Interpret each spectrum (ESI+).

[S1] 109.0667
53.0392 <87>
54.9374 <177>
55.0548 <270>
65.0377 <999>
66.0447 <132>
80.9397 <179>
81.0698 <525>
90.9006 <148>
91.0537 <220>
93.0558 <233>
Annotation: By mass alone: 81.0698 C6H9+, 55.0548 C4H7+, 53.0392 C4H5+. No formula scored well. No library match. Retention time: 302 s.

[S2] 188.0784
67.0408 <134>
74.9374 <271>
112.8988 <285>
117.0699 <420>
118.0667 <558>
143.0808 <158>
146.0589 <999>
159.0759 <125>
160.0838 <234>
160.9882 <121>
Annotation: Precursor loses CO to 160.0838. By mass alone: 159.0759 C6H11N2O3+, 143.0808 C6H11N2O2+. No formula scored well. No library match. Retention time: 312 s.

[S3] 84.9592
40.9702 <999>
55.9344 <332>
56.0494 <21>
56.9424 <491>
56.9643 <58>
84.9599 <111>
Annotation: Likely inorganic or metal-containing ion. (p = 0.80). Retention time: 215 s.

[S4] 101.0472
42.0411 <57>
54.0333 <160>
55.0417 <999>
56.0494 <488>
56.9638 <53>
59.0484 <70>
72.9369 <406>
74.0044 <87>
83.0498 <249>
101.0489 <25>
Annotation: Precursor loses CH2O2 to 55.0417. By mass alone: 59.0484 C3H7O+, 56.0494 C3H6N+, 54.0333 C3H4N+. No formula scored well. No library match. Retention time: 57 s.

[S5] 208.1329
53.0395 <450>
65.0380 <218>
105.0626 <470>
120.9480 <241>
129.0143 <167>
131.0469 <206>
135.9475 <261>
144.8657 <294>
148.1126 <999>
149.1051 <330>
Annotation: Ion formula probably C12H18NO2+. Much of the strong signal is not assigned to this ion. Retention time: 216 s.

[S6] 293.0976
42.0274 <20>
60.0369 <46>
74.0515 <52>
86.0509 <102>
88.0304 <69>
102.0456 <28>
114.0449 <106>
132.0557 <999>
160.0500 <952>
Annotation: [M+H]+ of C10H16N2O8: EDTA, O=C(O)CN(CCN(CC(=O)O)CC(=O)O)CC(=O)O. Retention time: 109 s.

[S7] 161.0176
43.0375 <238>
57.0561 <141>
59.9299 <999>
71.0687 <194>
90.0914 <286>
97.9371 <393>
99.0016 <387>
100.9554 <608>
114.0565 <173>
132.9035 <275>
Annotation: No formula scored well. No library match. Retention time: 167 s.

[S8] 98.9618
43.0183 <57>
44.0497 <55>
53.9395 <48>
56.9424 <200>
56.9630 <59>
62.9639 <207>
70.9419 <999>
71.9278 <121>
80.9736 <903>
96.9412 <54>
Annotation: Likely inorganic or metal-containing ion. (p = 0.80). Retention time: 145 s.

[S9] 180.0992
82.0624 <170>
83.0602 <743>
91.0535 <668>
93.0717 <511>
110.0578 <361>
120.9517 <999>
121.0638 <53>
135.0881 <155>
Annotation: Ion formula probably C8H15NNaO2+. Much of the strong signal is not assigned to this ion. Retention time: 266 s.

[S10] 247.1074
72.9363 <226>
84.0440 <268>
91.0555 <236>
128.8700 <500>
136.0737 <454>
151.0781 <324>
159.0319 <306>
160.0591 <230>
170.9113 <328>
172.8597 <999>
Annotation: Ion formula C13H15N2O3+; adduct and structure open. A better scan would help confirm this. Much of the strong signal is not assigned to this ion. Retention time: 281 s.

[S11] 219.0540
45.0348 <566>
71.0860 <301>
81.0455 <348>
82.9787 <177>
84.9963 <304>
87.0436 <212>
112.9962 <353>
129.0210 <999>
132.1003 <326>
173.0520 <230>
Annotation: By mass alone: 87.0436 C4H7O2+, 81.0455 C4H5N2+, 71.0860 C5H11+. No formula scored well. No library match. Retention time: 241 s.

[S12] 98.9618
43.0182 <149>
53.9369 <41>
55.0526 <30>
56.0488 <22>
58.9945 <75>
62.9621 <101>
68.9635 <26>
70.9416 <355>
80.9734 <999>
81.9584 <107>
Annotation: Likely inorganic or metal-containing ion. (p = 0.80). Retention time: 208 s.

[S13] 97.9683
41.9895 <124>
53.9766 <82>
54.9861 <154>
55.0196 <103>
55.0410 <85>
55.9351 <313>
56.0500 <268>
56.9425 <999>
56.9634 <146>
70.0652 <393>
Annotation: Likely inorganic or metal-containing ion. (p = 0.80). Retention time: 97 s.

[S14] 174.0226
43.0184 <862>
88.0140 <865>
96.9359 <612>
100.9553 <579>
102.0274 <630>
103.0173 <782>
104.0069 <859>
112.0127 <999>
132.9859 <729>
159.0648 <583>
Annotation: By mass alone: 43.0184 C2H3O+. No formula scored well. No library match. Retention time: 274 s.

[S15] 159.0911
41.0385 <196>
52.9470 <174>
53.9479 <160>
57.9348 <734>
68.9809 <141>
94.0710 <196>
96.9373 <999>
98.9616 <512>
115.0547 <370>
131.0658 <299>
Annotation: By mass alone: 115.0547 C9H7+, 41.0385 C3H5+. No formula scored well. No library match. Retention time: 195 s.

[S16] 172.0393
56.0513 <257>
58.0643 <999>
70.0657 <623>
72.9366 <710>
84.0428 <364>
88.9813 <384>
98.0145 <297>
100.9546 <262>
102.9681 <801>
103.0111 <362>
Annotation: No formula scored well. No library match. Retention time: 95 s.

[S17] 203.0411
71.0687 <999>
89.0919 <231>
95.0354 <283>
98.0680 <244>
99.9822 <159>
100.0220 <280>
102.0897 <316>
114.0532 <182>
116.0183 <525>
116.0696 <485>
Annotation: No formula scored well. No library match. Retention time: 121 s.

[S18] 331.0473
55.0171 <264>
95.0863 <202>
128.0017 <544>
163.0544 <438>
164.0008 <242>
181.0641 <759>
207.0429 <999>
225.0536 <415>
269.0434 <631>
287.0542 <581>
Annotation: By mass alone: 95.0863 C7H11+, 55.0171 C3H3O+. No formula scored well. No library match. Retention time: 93 s.

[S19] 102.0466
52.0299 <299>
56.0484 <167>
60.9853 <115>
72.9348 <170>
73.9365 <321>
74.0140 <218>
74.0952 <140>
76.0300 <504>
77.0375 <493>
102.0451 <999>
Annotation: Precursor loses C2H4 to 74.0140. No formula scored well. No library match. Retention time: 188 s.

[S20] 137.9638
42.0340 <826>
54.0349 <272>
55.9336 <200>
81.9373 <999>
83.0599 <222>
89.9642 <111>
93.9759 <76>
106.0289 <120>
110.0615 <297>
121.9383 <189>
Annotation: Likely inorganic or metal-containing ion. A better scan would help confirm this. (p = 0.77). Retention time: 256 s.

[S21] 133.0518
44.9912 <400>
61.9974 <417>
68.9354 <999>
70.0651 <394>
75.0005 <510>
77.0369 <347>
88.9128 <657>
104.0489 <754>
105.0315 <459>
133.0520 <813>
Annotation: By mass alone: 104.0489 C7H6N+, 70.0651 C4H8N+. No formula scored well. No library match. Retention time: 222 s.

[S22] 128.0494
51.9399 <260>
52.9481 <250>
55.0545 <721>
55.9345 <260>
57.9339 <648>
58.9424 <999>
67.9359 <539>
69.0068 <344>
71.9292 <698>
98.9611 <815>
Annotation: Ion formula probably C9H6N+. This spectrum alone may not be enough to confirm it. Much of the strong signal is not assigned to this ion. Retention time: 280 s.

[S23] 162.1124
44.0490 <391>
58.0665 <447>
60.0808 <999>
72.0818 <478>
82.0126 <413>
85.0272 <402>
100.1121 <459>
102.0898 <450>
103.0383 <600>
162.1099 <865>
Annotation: Precursor loses C3H9N to 103.0383. Tentative formulas, best first: C7H16NO3+ 0.56. If C7H16NO3+: main product ions: 103.0383 C4H7O3+, 100.1121 C6H14N+, 85.0272 C4H5O2+, 72.0818 C4H10N+, 60.0808 C3H10N+, 44.0490 C2H6N+. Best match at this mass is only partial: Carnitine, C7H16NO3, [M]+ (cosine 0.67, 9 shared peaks). Retention time: 141 s.

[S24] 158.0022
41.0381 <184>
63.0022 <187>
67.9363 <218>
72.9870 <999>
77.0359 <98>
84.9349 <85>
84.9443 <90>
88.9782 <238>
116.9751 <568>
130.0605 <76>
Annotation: Likely inorganic or metal-containing ion. (p = 0.80). Retention time: 306 s.

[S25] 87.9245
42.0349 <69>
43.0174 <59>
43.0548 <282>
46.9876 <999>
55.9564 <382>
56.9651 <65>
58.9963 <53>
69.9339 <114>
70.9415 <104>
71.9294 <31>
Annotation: Likely inorganic or metal-containing ion. (p = 0.80). Retention time: 177 s.

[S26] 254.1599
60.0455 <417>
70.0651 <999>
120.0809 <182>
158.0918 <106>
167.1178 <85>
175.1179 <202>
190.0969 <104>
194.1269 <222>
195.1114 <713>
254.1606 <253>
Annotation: Ion formula probably C10H24NO6+. This spectrum alone may not be enough to confirm it. (p = 0.55). Retention time: 319 s.

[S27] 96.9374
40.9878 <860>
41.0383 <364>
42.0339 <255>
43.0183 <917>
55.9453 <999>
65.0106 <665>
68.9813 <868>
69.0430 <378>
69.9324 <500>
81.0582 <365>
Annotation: No formula scored well. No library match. Retention time: 308 s.

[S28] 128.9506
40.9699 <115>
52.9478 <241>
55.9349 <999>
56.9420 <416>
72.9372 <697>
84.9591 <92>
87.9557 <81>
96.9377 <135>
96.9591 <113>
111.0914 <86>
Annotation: Likely inorganic or metal-containing ion. (p = 0.80). Retention time: 253 s.

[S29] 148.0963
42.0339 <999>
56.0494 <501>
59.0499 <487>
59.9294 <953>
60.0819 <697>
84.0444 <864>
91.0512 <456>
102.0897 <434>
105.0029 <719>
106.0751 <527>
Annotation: Ion formula C6H14NO3+; adduct and structure open. Retention time: 100 s.

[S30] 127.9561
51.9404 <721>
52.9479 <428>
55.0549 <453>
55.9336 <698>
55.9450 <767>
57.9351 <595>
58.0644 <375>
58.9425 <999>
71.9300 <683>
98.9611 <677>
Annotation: Likely inorganic or metal-containing ion. (p = 0.80). Retention time: 297 s.

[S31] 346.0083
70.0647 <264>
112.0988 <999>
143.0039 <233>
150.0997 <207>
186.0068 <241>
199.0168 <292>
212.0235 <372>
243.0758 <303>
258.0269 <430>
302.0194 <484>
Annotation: Precursor loses CO2 to 302.0194. By mass alone: 70.0647 C4H8N+. No formula scored well. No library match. Retention time: 266 s.

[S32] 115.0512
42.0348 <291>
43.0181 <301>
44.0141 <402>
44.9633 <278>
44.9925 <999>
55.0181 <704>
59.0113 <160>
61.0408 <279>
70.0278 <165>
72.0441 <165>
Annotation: Precursor loses HNCO to 72.0441. By mass alone: 72.0441 C3H6NO+, 70.0278 C3H4NO+, 55.0181 C3H3O+, 43.0181 C2H3O+, 42.0348 C2H4N+. No formula scored well. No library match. Retention time: 67 s.

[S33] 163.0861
44.0493 <106> C2H6N+ loss of C7H5NO
56.9425 <60>
59.0690 <66>
60.0812 <80>
68.9972 <43>
77.0374 <43> C6H5+ loss of C3H6N2O
92.0493 <307> C6H6N+ loss of C3H5NO
103.0951 <60>
120.0446 <999> C7H6NO+ loss of C2H5N
134.8922 <34>
Annotation: Likely formula C9H10N2O ([M+H]+, ion C9H11N2O+). (p = 0.88). Retention time: 174 s.

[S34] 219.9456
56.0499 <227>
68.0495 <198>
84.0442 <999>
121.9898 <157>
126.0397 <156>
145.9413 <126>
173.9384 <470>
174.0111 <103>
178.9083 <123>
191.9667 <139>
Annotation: No formula scored well. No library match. Retention time: 94 s.

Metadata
Species: Homo sapiens
Mass spectrometer: 6545 Q-TOF LC/MS
Dose: 5 uL injection
Method: reversed-phase LC
Dataset: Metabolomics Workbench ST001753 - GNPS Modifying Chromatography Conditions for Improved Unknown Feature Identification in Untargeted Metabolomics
Keywords: GNPS
